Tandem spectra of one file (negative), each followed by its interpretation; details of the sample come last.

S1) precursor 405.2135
DOMINANT (50-100%)	243.1603 [C13H23O4-]	405.2141 [C19H33O9- precursor]
MAJOR (20-50%)	59.0139 [C2H3O2-]	71.0139 [C3H3O2-]	101.0246 [C4H5O3-]
MINOR (5-20%)	73.0295 [C3H5O2-]	74.0248	85.0296 [C4H5O2-]	89.0245 [C3H5O3-]	99.0564	113.0247 [C5H5O3-]	119.0353 [C4H7O4-]	128.0356	129.0926 [C7H13O2-]	143.0463	153.0922 [C9H13O2-]	161.0456 [C6H9O5-]	181.1236 [C11H17O2-]	244.1642	254.0785	272.0894 [C12H16O7-•]	327.1239
Interpretation: Ion C19H33O9-, likely [M-H]- of C19H34O9; structure open. Estimated probability 0.83. Collision energy 27.5.

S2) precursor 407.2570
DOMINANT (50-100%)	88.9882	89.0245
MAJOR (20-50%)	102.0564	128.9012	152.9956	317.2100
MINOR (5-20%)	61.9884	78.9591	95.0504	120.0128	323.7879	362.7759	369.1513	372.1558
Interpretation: Small ions: 102.0564 C4H8NO2-, 95.0504 C6H7O-, 89.0245 C3H5O3-. Often a marker: 89.0245 (lactate); isomers are possible. Collision energy 27.5.

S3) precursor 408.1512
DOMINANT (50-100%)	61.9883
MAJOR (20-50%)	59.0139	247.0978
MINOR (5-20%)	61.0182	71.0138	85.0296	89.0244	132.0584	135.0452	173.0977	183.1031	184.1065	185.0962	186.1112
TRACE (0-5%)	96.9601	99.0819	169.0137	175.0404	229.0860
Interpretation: Small ions: 89.0244 C3H5O3-, 85.0296 C4H5O2-, 71.0138 C3H3O2-, 59.0139 C2H3O2-. Collision energy 27.5.

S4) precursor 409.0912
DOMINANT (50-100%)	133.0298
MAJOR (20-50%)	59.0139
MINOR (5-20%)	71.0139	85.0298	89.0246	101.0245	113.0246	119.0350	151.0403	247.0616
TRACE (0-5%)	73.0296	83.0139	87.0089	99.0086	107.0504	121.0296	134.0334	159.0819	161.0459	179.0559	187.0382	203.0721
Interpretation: Small ions: 113.0246 C5H5O3-, 101.0245 C4H5O3-, 89.0246 C3H5O3-, 85.0298 C4H5O2-, 71.0139 C3H3O2-, 59.0139 C2H3O2-. Tentative formulas, best first: C22H17O8- (93% of fragment height). Collision energy 27.5.

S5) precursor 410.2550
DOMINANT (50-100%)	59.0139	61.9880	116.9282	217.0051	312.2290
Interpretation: Tentative composition C22H36NO6-. Collision energy 27.5.

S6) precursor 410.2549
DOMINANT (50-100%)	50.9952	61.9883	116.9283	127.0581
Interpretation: Tentative composition C22H36NO6-. Much of the strong signal is not assigned to this ion. Collision energy 27.5.

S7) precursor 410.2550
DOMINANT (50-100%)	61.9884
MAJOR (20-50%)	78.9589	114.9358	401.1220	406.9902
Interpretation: Tentative composition C22H36NO6-. Much of the strong signal is not assigned to this ion. Collision energy 27.5.

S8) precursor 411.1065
DOMINANT (50-100%)	59.0138 [C2H3O2-]	71.0138 [C3H3O2-]	89.0246 [C3H5O3-]	179.0560 [C6H11O6-]
MAJOR (20-50%)	61.9883	101.0245 [C4H5O3-]	105.0195 [C3H5O4-]	113.0244 [C5H5O3-]	115.0400 [C5H7O3-]	119.0348 [C4H7O4-]	145.0303 [C9H5O2-]	162.0323 [C9H6O3-•]	211.0610 [C10H11O5-]	357.1204 [C16H21O9- (H3ClO lost)]
MINOR (5-20%)	78.9588 [CClO2-]	147.0451 [C9H7O2-]	151.8276	161.0240 [C9H5O3-]	165.0553 [C9H9O3-]	168.9997 [C3H5O8-]	307.0305	345.1365
Interpretation: Tentative composition C16H24ClO10-. Estimated probability 0.53. Collision energy 27.5.

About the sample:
Source given for the study: Clematis chinensis
Mass spectrometer: Q Exactive
Dataset: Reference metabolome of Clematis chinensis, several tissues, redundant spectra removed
